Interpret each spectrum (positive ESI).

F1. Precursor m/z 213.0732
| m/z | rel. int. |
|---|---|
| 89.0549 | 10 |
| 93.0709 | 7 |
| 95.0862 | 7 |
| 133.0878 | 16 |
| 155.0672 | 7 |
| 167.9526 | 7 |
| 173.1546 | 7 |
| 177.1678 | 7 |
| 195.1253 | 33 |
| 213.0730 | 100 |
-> No confident match or formula. Observed at 203 s.

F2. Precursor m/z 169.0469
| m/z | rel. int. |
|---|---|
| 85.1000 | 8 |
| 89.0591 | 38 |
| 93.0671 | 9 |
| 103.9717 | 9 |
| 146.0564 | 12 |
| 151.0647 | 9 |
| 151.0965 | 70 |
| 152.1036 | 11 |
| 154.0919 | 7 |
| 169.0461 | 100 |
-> Small ions: 89.0591 C4H9O2+. Observed at 205 s.

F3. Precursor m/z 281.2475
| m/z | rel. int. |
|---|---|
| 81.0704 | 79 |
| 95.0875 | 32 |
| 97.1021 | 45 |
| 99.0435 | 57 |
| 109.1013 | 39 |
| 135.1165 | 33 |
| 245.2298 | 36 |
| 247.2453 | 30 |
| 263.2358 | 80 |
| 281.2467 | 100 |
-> Ion formula C18H33O2+; adduct and structure open. Observed at 206 s.

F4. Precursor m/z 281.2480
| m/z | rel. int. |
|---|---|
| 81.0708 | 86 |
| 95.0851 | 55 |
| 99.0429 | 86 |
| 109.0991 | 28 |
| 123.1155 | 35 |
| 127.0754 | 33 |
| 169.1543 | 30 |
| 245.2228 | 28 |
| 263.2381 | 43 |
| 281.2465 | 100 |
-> Ion formula C18H33O2+; adduct and structure open. Observed at 207 s.

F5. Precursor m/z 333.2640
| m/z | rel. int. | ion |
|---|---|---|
| 109.1028 | 20 |  |
| 113.0952 | 25 | C7H13O+ |
| 127.1113 | 18 | C8H15O+ |
| 135.1161 | 17 | C10H15+ (C8H22O5 lost) |
| 139.1095 | 16 |  |
| 149.1329 | 20 | C11H17+ (C7H20O5 lost) |
| 187.1313 | 31 |  |
| 201.1478 | 19 | C11H21O3+ (C7H16O2 lost) |
| 279.2311 | 100 | C18H31O2+ (3 H2O lost) |
| 280.2392 | 32 |  |
-> Tentative composition C18H37O5+. Estimated probability 0.80. Observed at 207 s.
Ranked candidates for C18H36O5 [M+H]+: Isophloionolic acid, O=C(O)CCCCCCCC(O)C(O)CCCCCCCCO (0.15); 9,10,13-trihydroxystearic acid, CCCCCC(O)CCC(O)C(O)CCCCCCCC(=O)O (0.08); 9,10,12-trihydroxyoctadecanoic acid, CCCCCCC(O)CC(O)C(O)CCCCCCCC(=O)O (0.06); 11,12,13-trihydroxyoctadecanoic acid, CCCCCC(O)C(O)C(O)CCCCCCCCCC(=O)O (0.03); not listed (0.68)

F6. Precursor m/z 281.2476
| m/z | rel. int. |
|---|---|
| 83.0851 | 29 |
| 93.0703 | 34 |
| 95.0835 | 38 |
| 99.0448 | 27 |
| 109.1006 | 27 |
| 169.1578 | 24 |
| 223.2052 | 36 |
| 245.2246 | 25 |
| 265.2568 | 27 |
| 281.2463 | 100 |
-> Ion formula C18H33O2+; adduct and structure open. Observed at 208 s.

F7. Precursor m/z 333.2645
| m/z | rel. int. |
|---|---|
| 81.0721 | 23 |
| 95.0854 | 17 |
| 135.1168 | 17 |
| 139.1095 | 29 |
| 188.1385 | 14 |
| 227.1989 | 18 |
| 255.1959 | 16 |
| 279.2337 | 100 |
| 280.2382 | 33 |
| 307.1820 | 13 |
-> Tentative composition C18H37O5+. A better scan would help confirm this. Observed at 208 s.

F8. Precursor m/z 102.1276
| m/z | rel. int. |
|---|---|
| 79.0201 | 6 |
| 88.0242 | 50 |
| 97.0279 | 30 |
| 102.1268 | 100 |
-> Tentative composition C6H16N+. A better scan would help confirm this. Observed at 208 s.

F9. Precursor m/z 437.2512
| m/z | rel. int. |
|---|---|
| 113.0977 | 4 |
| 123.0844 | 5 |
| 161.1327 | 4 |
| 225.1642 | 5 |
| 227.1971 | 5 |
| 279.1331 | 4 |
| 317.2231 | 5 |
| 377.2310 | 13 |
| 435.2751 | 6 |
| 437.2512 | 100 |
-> Tentative composition C22H38NaO7+. Observed at 209 s.

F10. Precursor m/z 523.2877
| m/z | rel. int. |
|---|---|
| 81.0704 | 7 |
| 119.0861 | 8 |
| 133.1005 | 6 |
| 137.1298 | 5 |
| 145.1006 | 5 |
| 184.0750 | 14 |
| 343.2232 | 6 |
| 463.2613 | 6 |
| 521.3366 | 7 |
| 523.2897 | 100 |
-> Losses from the precursor: C6H12O6 to 343.2232. Small ions: 145.1006 C11H13+, 133.1005 C10H13+, 119.0861 C9H11+, 81.0704 C6H9+. Observed at 209 s.

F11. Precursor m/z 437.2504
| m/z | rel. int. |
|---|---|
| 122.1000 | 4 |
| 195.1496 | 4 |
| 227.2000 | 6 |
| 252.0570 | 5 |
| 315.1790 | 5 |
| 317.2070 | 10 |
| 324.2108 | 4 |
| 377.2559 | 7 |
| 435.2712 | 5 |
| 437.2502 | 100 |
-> No annotation. Observed at 210 s.

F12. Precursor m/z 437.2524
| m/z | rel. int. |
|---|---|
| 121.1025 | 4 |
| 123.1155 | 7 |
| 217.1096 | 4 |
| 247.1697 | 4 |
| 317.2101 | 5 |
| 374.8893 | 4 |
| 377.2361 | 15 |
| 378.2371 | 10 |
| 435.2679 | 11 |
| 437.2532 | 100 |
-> Unknown. Observed at 212 s.

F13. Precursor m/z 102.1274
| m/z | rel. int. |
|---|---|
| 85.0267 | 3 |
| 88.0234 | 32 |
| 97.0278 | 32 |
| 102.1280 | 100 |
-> Tentative composition C6H16N+. A better scan would help confirm this. Observed at 213 s.

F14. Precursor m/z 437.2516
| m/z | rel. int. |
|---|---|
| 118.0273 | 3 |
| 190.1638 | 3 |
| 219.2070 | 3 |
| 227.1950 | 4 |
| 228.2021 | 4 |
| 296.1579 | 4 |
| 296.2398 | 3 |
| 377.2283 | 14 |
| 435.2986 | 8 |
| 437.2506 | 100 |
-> Losses from the precursor: C2H4O2 to 377.2283. Observed at 213 s.

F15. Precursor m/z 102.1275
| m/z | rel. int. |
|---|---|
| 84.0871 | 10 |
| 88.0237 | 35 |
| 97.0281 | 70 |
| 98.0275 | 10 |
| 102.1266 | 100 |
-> Tentative composition C6H16N+. A better scan would help confirm this. Some main peaks are unassigned, so the spectrum may be mixed. Observed at 214 s.

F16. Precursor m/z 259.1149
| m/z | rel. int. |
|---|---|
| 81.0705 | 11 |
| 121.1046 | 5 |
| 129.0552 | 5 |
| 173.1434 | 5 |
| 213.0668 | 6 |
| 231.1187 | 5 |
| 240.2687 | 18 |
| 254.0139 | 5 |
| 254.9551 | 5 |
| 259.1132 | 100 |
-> Losses from the precursor: CO to 231.1187. Small ions: 81.0705 C6H9+. Observed at 214 s.

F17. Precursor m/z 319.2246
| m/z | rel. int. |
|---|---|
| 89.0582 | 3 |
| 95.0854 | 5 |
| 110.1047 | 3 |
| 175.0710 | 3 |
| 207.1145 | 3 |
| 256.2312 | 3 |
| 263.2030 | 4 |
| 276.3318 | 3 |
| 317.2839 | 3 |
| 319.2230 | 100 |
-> A weak lead: FA 18:2;O, C18H32O3, [M+Na]+. Observed at 215 s.

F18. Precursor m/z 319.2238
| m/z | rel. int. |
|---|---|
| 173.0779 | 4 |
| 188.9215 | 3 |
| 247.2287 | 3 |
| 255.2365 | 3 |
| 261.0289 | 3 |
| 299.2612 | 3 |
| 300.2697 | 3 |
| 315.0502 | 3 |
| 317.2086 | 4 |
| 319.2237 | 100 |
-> Ion formula C18H32NaO3+; adduct and structure open. Another ion of the same compound would help confirm this. Observed at 215 s.

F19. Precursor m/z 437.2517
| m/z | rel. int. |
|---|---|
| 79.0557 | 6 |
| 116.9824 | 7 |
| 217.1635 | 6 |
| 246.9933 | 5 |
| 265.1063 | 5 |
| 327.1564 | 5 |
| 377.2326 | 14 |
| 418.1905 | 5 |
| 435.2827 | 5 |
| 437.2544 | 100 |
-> Unknown. Observed at 216 s.

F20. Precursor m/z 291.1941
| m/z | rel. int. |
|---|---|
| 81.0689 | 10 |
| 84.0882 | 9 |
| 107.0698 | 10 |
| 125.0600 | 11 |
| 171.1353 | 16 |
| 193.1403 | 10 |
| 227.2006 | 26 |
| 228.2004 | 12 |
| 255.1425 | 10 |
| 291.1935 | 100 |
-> Tentative composition C18H27O3+. A better scan would help confirm this. Observed at 216 s.

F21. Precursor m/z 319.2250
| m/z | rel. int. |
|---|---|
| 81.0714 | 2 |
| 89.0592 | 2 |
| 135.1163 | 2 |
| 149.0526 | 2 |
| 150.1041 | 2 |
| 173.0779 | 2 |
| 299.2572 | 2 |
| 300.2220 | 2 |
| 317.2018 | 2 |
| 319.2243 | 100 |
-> Tentative composition C20H31O3+. A better scan would help confirm this. Observed at 216 s.

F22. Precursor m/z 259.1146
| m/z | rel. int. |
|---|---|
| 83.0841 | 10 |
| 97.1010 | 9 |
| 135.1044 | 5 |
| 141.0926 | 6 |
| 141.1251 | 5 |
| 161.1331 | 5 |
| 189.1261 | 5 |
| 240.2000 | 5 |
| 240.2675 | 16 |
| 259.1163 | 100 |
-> Small ions: 161.1331 C12H17+, 97.1010 C7H13+. Observed at 216 s.

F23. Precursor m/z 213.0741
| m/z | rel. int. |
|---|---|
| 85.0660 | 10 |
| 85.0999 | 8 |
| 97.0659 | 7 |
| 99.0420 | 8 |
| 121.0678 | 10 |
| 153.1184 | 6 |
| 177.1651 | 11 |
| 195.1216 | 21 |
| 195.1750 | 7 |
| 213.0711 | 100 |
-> No annotation. Observed at 217 s.

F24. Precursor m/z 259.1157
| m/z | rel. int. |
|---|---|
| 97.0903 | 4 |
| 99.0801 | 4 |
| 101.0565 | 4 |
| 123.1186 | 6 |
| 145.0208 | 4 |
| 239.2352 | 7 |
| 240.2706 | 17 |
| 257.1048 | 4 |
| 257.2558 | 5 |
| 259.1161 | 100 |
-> No annotation. Observed at 217 s.

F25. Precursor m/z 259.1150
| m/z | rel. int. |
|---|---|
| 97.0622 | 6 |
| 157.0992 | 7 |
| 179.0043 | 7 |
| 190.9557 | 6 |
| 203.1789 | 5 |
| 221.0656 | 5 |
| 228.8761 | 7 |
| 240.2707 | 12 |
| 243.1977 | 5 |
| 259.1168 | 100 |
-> Losses from the precursor: C6H10O5 to 97.0622. Observed at 218 s.

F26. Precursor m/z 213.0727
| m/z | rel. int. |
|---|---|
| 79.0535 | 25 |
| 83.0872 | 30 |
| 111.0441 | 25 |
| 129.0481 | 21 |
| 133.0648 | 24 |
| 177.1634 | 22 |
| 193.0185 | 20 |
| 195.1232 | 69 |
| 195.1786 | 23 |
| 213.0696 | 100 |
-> No confident match or formula. Observed at 218 s.

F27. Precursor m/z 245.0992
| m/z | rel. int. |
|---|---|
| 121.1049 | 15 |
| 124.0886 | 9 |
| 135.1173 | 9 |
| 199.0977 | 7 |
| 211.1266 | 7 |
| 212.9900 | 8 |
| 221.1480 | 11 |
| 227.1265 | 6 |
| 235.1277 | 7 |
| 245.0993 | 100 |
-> Unknown. Observed at 219 s.

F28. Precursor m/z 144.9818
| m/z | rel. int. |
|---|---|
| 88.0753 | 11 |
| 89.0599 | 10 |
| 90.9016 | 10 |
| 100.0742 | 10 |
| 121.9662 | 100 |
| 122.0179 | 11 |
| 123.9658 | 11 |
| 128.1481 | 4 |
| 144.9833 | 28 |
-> Reads as inorganic or metal-containing ion. Estimated probability 0.80. Observed at 219 s.

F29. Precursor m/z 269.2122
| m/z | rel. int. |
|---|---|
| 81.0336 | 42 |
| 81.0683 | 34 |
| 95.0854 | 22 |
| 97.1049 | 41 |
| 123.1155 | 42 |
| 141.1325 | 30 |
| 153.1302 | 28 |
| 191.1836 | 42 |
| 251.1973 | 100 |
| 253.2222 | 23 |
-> Tentative composition C16H29O3+. Some main peaks are unassigned, so the spectrum may be mixed. Observed at 220 s.

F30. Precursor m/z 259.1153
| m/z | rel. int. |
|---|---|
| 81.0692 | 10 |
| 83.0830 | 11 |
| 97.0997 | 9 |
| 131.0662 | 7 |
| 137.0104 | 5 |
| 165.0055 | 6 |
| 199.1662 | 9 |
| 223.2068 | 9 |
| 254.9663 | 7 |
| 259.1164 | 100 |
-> Losses from the precursor: C6H8O6 to 83.0830. Small ions: 81.0692 C6H9+. Observed at 222 s.

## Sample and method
MS platform: maXis
Sample: run type: blank
Title: AMG 500 09202016
